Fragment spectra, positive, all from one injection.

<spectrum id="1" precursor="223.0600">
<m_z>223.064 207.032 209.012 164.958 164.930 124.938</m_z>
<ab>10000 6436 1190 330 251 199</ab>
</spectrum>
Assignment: Reads as siloxane background ion. (p = 0.95). Elutes at 5.1 min.

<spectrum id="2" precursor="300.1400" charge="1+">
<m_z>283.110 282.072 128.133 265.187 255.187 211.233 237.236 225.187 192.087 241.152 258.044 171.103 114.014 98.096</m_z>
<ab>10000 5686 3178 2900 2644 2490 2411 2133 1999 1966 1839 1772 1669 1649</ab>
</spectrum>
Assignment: Fragments with one fitting formula: 98.096 C6H12N+. Elutes at 21.6 min.

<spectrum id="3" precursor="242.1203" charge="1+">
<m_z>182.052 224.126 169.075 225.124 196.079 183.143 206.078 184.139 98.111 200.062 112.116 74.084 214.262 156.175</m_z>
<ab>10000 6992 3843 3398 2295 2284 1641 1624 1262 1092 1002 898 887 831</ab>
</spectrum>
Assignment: Neutral losses: C2H6O to 196.079. Elutes at 29.0 min.

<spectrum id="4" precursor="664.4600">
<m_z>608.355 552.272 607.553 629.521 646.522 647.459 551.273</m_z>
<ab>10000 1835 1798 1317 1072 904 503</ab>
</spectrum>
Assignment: Best ion formula, uncertain: C42H64O4P+. The selected precursor is its M+1 isotope peak. Elutes at 33.7 min.

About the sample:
Acquired on: LTQ Velos ETD
Run type: blank
Method: LC-MS/MS lipidomics, positive mode
Project: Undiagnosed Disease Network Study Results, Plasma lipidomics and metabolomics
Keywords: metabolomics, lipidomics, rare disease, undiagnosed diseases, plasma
